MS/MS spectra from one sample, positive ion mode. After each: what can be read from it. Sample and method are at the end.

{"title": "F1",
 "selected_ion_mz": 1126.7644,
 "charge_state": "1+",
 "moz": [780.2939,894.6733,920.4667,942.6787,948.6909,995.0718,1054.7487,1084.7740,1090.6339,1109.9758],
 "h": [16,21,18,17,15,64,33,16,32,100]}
Best ion formula, uncertain: C52H100N15O12+. A better scan would help confirm this. Much of the strong signal is not assigned to this ion. RT = 8.0 min

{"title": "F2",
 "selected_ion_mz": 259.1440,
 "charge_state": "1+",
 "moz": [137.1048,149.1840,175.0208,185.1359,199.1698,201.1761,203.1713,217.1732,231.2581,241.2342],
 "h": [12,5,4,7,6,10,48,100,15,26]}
Composition C15H19N2O2+; not identified further. A better scan would help confirm this. Much of the strong signal is not assigned to this ion. RT = 8.2 min

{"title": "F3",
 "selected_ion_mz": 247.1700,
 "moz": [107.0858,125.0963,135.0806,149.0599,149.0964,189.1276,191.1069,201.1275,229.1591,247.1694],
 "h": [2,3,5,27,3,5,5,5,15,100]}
C16H23O2+; most likely C16H22O2 as [M+H]+. No structure assigned. RT = 8.2 min.
Assigned peaks: m/z 247.1694 C16H23O2+ (precursor); m/z 229.1591 C16H21O+; m/z 201.1275 C14H17O+; m/z 191.1069 C12H15O2+; m/z 189.1276 C13H17O+; m/z 149.0964 C10H13O+; m/z 149.0599 C9H9O2+; m/z 135.0806 C9H11O+; m/z 125.0963 C8H13O+; m/z 107.0858 C8H11+

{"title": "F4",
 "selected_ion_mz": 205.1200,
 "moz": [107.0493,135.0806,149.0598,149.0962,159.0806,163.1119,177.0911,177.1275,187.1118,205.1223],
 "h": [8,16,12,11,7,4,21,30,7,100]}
C13H17O2+; most likely C13H16O2 as [M+H]+. No structure assigned. RT = 8.3 min.
Assigned peaks: m/z 205.1223 C13H17O2+ (precursor); m/z 187.1118 C13H15O+; m/z 177.1275 C12H17O+; m/z 177.0911 C11H13O2+; m/z 163.1119 C11H15O+; m/z 159.0806 C11H11O+; m/z 149.0962 C10H13O+; m/z 149.0598 C9H9O2+; m/z 135.0806 C9H11O+; m/z 107.0493 C7H7O+

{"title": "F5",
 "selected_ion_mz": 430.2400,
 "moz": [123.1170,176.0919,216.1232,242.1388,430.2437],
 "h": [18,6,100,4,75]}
[M+H]+ of C21H35NO8, probably COC(=O)CCC(=O)OCCN1C(C)(C)CC(OC(=O)CCC(=O)OC)CC1(C)C. RT = 8.5 min.
Assigned peaks: m/z 430.2437 C21H36NO8+ (precursor); m/z 242.1388 C12H20NO4+; m/z 216.1232 C10H18NO4+; m/z 176.0919 C7H14NO4+; m/z 123.1170 C9H15+
Candidates for C21H35NO8 [M+H]+, with the chance of each: COC(=O)CCC(=O)OCCN1C(C)(C)CC(OC(=O)CCC(=O)OC)CC1(C)C 76%; not listed 24%

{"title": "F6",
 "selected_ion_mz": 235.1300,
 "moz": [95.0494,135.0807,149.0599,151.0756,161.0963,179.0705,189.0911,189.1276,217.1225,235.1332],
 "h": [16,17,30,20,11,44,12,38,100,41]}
C14H19O3+; most likely C14H18O3 as [M+H]+. No structure assigned. RT = 8.5 min.
Assigned peaks: m/z 235.1332 C14H19O3+ (precursor); m/z 217.1225 C14H17O2+; m/z 189.1276 C13H17O+; m/z 189.0911 C12H13O2+; m/z 179.0705 C10H11O3+; m/z 161.0963 C11H13O+; m/z 151.0756 C9H11O2+; m/z 149.0599 C9H9O2+; m/z 135.0807 C9H11O+; m/z 95.0494 C6H7O+

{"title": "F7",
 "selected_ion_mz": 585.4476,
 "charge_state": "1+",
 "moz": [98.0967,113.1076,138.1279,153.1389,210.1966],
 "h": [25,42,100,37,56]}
Candidate ion formulas, none certain: C32H61N2O7+ (score 0.12, explains 100%). By mass alone: 153.1389 C9H17N2+, 138.1279 C9H16N+, 113.1076 C6H13N2+, 98.0967 C6H12N+. RT = 8.7 min

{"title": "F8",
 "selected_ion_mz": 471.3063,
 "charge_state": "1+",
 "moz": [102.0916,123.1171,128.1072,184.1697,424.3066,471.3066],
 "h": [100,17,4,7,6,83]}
C24H43N2O7+; most likely C24H42N2O7 as [M+H]+. No structure assigned. RT = 8.7 min.
Assigned peaks: m/z 471.3066 C24H43N2O7+ (precursor); m/z 184.1697 C11H22NO+; m/z 128.1072 C7H14NO+; m/z 123.1171 C9H15+; m/z 102.0916 C5H12NO+

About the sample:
Source: Homo sapiens
MS platform: LTQ Orbitrap Velos
Treatment: icMERS-CoV infection
Time: 48 h
Material: primary human airway epithelial cells
Method: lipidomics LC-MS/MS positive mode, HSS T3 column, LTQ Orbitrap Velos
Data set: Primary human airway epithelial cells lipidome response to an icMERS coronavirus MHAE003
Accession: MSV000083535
